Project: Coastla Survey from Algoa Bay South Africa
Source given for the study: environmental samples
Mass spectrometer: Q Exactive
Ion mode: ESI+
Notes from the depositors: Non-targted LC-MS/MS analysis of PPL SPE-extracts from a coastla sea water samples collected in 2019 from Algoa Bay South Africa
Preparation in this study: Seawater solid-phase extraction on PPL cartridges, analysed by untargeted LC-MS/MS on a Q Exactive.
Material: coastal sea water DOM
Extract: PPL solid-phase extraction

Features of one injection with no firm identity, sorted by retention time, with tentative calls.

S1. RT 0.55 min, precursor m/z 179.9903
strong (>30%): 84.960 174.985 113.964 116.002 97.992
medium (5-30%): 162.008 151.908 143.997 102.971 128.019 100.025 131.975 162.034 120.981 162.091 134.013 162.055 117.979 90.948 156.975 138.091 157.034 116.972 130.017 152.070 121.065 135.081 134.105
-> Precursor loses HPO3 to 100.025.

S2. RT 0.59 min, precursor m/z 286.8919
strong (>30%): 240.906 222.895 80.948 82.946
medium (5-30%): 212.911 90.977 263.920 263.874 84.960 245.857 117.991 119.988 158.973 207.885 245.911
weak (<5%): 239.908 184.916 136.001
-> Likely inorganic or metal-containing ion. Confidence 0.65.

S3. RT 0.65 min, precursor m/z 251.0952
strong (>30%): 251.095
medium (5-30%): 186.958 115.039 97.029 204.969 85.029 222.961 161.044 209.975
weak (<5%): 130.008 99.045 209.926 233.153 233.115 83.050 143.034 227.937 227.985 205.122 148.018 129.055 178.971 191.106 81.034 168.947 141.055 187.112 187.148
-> Fragments with one fitting formula: 129.055 C6H9O3+, 115.039 C5H7O3+, 99.045 C5H7O2+, 85.029 C4H5O2+, 83.050 C5H7O+, 81.034 C5H5O+.

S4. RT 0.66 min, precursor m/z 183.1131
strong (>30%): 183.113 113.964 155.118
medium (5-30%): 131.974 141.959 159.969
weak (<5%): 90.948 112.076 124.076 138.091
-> Precursor loses CO to 155.118. Fragments with one fitting formula: 155.118 C8H15N2O+, 124.076 C7H10NO+, 112.076 C6H10NO+.

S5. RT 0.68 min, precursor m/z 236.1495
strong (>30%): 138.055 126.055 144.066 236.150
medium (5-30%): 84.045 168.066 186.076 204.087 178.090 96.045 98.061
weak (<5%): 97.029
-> Unassigned.

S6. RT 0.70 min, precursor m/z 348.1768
strong (>30%): 348.178 [C14H26N3O7+ (precursor)] 331.150 [C14H23N2O7+ loss of NH3]
medium (5-30%): 194.082 134.060 [C8H8NO+] 152.071 [C8H10NO2+] 313.142 195.065 110.061 [C6H8NO+] 82.065 [C5H8N+] 135.044 [C8H7O2+] 253.120 212.092 [C10H14NO4+] 289.140 [C12H21N2O6+ loss of C2H5NO] 330.167 [C14H24N3O6+ loss of H2O] 228.085 295.130 [C14H19N2O5+ loss of 2 H2O + NH3] 235.108 [C12H15N2O3+] 193.098 162.056 [C9H8NO2+] 109.077 [C6H9N2+] 271.129 [C12H19N2O5+ loss of C2H7NO2] 316.153 294.910 286.060 196.060 128.028 138.055 [C7H8NO2+] 176.070 [C10H10NO2+]
-> Ion formula probably C14H26N3O7+. Confidence 0.88.

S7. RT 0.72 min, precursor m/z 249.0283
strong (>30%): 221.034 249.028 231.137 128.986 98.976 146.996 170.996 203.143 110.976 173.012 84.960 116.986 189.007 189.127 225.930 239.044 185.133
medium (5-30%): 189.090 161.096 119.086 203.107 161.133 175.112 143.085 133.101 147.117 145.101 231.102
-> Likely calcium adduct ion: CaC7H13O7+. This scan alone may not settle the call. Confidence 0.72.

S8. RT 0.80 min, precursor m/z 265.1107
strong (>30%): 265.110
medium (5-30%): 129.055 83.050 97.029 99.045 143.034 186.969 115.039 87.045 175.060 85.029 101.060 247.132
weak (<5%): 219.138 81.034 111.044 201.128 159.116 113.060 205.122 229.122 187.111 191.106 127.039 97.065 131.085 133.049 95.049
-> Fragments with one fitting formula: 131.085 C10H11+, 129.055 C6H9O3+, 115.039 C5H7O3+, 113.060 C6H9O2+, 101.060 C5H9O2+, 99.045 C5H7O2+, 97.065 C6H9O+, 95.049 C6H7O+, 87.045 C4H7O2+, 85.029 C4H5O2+, 83.050 C5H7O+, 81.034 C5H5O+.
